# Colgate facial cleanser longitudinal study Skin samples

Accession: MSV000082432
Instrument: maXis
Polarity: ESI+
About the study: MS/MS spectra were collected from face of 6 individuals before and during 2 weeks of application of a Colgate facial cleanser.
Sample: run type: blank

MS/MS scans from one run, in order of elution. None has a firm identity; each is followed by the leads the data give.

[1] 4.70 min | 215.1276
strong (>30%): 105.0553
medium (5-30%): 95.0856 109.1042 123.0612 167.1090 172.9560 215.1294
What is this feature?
Ion formula probably C11H19O4+. Likely class: Carboxylic acids and derivatives.
Assigned peaks: 215.1294 precursor; 105.0553 C4H9O3+; 95.0856 C7H11+

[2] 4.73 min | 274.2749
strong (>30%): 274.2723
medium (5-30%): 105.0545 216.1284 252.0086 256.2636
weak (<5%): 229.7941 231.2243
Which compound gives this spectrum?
Ion formula probably C16H36NO2+. This scan alone may not settle the call.

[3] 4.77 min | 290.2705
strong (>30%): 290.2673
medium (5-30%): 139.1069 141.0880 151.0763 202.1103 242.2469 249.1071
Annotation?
Ion formula probably C16H36NO3+. This scan alone may not settle the call.

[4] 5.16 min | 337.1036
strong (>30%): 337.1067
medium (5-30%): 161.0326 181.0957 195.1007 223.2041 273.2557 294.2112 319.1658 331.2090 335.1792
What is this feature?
Ion formula probably C18H18NaO5+. This ion alone may not settle the call.

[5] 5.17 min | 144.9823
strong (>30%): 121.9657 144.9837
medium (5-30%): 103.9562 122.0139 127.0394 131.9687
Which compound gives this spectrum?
Reads as inorganic or metal-containing ion.

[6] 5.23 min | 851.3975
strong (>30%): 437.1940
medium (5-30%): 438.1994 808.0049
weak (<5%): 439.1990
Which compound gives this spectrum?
Ion formula probably C48H60NaO12+.

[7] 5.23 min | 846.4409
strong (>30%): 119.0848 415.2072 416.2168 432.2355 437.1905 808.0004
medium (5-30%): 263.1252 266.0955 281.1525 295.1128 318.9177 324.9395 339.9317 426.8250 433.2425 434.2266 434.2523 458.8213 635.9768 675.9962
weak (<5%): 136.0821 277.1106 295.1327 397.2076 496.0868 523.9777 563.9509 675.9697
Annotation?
Ion C48H64NO12+, likely [2M+NH4]+ of C24H30O6; structure open. This ion alone may not settle the call.
Assigned peaks: 496.0868 C24H18NO11+; 437.1905 C33H25O+; 434.2523 C24H36NO6+; 433.2425 C21H37O9+; 432.2355 C24H34NO6+; 415.2072 C31H27O+; 397.2076 C17H33O10+; 295.1327 C19H19O3+; 295.1128 C22H15O+; 281.1525 C19H21O2+; 266.0955 C20H12N+; 263.1252 C15H19O4+; 119.0848 C9H11+

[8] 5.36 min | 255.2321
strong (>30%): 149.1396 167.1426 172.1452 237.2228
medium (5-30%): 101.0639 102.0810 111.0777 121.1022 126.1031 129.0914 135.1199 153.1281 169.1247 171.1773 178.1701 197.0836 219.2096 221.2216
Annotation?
A weak lead: FA 16:1, C16H30O2, [M+H]+.
Assigned peaks: 237.2228 C16H29O+ (loss of H2O); 219.2096 C16H27+ (loss of 2 H2O); 167.1426 C11H19O+ (loss of C5H12O); 153.1281 C10H17O+; 129.0914 C7H13O2+; 121.1022 C9H13+

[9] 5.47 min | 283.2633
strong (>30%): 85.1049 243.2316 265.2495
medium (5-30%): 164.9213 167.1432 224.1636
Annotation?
Ion formula probably C18H35O2+.
Assigned peaks: 243.2316 C15H31O2+ (loss of C3H4); 167.1432 C11H19O+

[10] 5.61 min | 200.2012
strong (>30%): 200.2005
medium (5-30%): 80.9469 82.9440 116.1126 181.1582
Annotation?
Ion formula probably C12H26NO+.

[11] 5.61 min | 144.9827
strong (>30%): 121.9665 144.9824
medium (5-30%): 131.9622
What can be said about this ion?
Ion formula probably C5H2N2NaS+. This scan alone may not settle the call.

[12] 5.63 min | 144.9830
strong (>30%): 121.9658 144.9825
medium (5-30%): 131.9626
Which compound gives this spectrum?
Ion formula probably C5H2N2NaS+. This scan alone may not settle the call. Much of the strong signal is not assigned to this ion.

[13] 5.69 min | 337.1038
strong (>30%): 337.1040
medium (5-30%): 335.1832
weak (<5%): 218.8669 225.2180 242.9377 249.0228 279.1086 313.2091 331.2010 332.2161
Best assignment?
Ion formula probably C18H18NaO5+. This ion alone may not settle the call.

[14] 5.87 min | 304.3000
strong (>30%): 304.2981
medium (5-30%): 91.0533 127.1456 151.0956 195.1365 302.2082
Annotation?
Ion formula C21H38N+; adduct and structure open. This scan alone may not settle the call.

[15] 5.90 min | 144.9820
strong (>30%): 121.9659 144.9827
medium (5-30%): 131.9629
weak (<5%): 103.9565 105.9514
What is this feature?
Probably not a sample metabolite as such: chromium adduct ion, CrC2H7NO3+.

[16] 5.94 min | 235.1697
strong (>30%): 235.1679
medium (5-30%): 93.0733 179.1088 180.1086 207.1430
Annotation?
Ion formula probably C15H23O2+. This scan alone may not settle the call.

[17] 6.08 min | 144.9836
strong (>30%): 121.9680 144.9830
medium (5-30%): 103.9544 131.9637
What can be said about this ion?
Probably not a sample metabolite as such: chromium adduct ion, CrC2H7NO3+.

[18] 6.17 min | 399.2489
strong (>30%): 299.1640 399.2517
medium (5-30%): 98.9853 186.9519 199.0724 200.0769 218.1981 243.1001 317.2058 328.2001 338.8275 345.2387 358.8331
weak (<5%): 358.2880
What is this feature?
Ion formula C18H40O7P+; adduct and structure open.

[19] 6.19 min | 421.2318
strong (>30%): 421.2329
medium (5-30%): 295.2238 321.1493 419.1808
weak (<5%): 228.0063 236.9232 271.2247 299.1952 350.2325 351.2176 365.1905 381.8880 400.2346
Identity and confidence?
Ion formula C18H39NaO7P+; adduct and structure open. This scan alone may not settle the call.
